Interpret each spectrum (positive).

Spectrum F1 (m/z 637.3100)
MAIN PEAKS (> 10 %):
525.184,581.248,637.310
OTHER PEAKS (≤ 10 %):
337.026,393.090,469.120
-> Candidate ion formulas, none certain: C27H50NaO15+, score 0.43. Eluted at 2529 s.

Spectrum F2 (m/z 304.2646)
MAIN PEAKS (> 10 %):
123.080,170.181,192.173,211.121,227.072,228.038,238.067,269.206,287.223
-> Ion formula probably C18H35NNaO+. This ion alone may not settle the call. Eluted at 2537 s.

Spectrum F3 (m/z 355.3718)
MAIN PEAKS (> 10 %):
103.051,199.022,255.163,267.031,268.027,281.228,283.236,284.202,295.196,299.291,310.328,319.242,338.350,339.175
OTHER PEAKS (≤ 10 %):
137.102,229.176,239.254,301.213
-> Reads as siloxane background ion. This scan alone may not settle the call. Eluted at 2545 s.

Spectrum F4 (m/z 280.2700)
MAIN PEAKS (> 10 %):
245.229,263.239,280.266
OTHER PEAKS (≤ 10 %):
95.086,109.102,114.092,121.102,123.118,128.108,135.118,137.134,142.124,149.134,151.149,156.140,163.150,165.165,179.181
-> No annotation. Eluted at 2545 s.

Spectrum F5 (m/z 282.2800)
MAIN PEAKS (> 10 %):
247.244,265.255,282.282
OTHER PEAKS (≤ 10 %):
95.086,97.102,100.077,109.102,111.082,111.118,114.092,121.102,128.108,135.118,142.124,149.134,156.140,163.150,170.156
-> Small ions: 114.092 C6H12NO+, 111.118 C8H15+, 97.102 C7H13+. Eluted at 2551 s.

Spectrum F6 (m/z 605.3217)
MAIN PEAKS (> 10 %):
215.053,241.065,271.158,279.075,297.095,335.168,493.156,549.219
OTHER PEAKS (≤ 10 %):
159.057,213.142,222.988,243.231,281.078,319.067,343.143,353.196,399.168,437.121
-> The ion is C33H51O6P2+. This scan alone may not settle the call. Eluted at 2562 s.

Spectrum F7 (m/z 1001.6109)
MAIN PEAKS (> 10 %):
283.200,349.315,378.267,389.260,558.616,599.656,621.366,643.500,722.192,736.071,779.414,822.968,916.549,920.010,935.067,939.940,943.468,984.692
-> Ion formula probably C52H89O18+. This scan alone may not settle the call. Much of the strong signal is not assigned to this ion. Eluted at 2573 s.

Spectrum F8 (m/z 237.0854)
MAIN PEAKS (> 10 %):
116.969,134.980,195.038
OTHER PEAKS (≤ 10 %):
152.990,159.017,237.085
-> Probably not a sample metabolite as such: calcium adduct ion, CaC8H21O3S+. Eluted at 2576 s.

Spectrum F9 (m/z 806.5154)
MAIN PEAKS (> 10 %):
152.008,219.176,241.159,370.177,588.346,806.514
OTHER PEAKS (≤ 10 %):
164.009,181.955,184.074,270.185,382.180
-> Peaks explained: 588.346 C33H47N3NaO5+, 370.177 C18H25N3NaO4+, 241.159 C15H22NaO+, 219.176 C15H23O+, 184.074 C10H11NNaO+, 152.008 C3H3N3NaO3+. Tentatively CC(C)Cc1cc(Cn2c(=O)n(Cc3cc(CC(C)C)c(O)c(C(C)(C)C)c3)c(=O)n(Cc3cc(CC(C)C)c(O)c(C(C)(C)C)c3)c2=O)cc(C(C)(C)C)c1O or a related isomer (C48H69N3O6, [M+Na]+). Likely class: Benzene and substituted derivatives. Eluted at 2579 s.
Ranked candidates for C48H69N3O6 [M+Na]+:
- Irganox 3114, CC(C)(C)c1cc(Cn2c(=O)n(Cc3cc(C(C)(C)C)c(O)c(C(C)(C)C)c3)c(=O)n(Cc3cc(C(C)(C)C)c(O)c(C(C)(C)C)c3)c2=O)cc(C(C)(C)C)c1O 30%
- CC(C)Cc1cc(Cn2c(=O)n(Cc3cc(CC(C)C)c(O)c(C(C)(C)C)c3)c(=O)n(Cc3cc(CC(C)C)c(O)c(C(C)(C)C)c3)c2=O)cc(C(C)(C)C)c1O 3%
- none of these 67%

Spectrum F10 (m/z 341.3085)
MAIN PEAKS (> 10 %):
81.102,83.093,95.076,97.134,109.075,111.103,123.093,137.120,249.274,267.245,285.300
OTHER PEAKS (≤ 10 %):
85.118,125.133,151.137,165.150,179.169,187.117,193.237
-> Ion formula probably C21H41O3+. This scan alone may not settle the call. Much of the strong signal is not assigned to this ion. Eluted at 2582 s.

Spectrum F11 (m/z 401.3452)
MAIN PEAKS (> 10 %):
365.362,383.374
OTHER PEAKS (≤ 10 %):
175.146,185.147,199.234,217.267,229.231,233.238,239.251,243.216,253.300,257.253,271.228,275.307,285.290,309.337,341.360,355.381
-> The ion is C27H45O2+. This scan alone may not settle the call. Much of the strong signal is not assigned to this ion. Eluted at 2595 s.

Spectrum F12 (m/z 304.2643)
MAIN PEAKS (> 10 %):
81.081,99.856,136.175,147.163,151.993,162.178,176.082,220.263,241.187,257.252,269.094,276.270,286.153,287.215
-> The ion is C18H35NNaO+. This ion alone may not settle the call. Eluted at 2601 s.

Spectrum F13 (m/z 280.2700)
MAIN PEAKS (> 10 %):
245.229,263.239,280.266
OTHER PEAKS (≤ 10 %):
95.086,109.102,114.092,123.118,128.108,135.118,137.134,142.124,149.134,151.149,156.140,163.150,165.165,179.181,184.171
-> Not annotated. Eluted at 2606 s.

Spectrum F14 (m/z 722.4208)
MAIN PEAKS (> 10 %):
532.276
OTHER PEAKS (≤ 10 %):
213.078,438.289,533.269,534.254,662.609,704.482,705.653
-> Ion formula probably C42H57N3NaO6+. This scan alone may not settle the call. Eluted at 2612 s.

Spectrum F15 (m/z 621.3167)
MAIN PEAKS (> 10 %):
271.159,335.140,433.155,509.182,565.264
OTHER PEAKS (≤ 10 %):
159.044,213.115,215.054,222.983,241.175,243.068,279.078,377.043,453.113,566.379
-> The ion is C33H51O7P2+. This scan alone may not settle the call. Eluted at 2620 s.

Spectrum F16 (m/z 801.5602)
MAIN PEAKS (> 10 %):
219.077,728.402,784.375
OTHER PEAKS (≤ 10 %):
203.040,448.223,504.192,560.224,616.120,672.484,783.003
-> Ion formula probably C48H73N4O6+. This ion alone may not settle the call. Eluted at 2621 s.

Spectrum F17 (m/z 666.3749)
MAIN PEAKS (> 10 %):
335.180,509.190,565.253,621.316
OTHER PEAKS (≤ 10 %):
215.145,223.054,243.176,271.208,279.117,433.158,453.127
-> Candidate ion formulas, none certain: C35H58NO7P2+, score 0.54. The first would be C35H57NO7P2 as [M+H]+. Assuming C35H58NO7P2+: fragment formulas: 621.316 C33H51O7P2+, 509.190 C25H35O7P2+. Precursor loses C2H7N to 621.316. Eluted at 2635 s.

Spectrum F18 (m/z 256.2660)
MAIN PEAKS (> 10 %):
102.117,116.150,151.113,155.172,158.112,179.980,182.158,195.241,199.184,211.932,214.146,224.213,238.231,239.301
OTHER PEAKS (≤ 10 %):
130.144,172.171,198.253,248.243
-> Ion formula probably C16H34NO+. Eluted at 2637 s.

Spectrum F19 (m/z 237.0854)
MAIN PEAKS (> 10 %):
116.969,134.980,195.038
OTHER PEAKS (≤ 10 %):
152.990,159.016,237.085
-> Probably not a sample metabolite as such: calcium adduct ion, CaC8H21O3S+. Eluted at 2643 s.

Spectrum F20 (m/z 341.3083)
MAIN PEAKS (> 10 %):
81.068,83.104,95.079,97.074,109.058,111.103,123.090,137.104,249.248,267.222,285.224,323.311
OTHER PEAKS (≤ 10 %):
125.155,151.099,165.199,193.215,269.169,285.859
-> Ion formula probably C21H41O3+. This scan alone may not settle the call. Much of the strong signal is not assigned to this ion. Eluted at 2649 s.

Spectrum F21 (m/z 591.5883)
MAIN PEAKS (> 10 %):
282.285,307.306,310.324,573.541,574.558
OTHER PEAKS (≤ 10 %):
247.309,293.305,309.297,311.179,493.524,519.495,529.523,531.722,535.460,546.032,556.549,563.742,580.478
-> Ion formula probably C38H75N2O2+. Eluted at 2653 s.

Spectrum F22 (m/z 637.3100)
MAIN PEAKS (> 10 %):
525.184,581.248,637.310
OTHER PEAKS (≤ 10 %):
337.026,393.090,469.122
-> Candidate ion formulas, none certain: C33H49O10S+, score 0.67. The first would be C33H48O10S as [M+H]+. Assuming C33H49O10S+: peaks explained: 581.248 C29H41O10S+, 525.184 C25H33O10S+, 393.090 C15H21O10S+. Precursor loses C4H8 to 581.248. Eluted at 2657 s.

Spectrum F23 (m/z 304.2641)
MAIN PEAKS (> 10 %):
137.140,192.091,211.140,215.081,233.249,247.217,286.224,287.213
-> The ion is C18H35NNaO+. This ion alone may not settle the call. Eluted at 2663 s.

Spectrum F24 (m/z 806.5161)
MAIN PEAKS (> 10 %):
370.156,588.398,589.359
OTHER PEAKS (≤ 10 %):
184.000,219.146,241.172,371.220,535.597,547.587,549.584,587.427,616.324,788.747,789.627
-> Ion C48H69N3NaO6+, likely [M+Na]+ of C48H69N3O6; structure open. Likely class: Benzene and substituted derivatives. This scan alone may not settle the call. Eluted at 2666 s.
Ranked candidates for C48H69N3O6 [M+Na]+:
- Irganox 3114, CC(C)(C)c1cc(Cn2c(=O)n(Cc3cc(C(C)(C)C)c(O)c(C(C)(C)C)c3)c(=O)n(Cc3cc(C(C)(C)C)c(O)c(C(C)(C)C)c3)c2=O)cc(C(C)(C)C)c1O 30%
- none of these 70%

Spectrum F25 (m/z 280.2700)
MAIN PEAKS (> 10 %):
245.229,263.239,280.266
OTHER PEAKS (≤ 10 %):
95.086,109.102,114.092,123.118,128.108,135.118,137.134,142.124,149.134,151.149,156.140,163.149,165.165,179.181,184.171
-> Not annotated. Eluted at 2671 s.

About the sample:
Organism or sample type: Mus musculus
Instrument: LTQ Orbitrap Velos
Preparation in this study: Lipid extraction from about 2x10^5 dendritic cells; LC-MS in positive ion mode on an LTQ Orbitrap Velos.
Material: dendritic cells
Method: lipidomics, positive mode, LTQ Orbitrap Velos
Treatment: mock inoculum
Time: 24 h
Study: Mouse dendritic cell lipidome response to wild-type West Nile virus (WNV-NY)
Keywords: omics, proteomics, West Nile virus
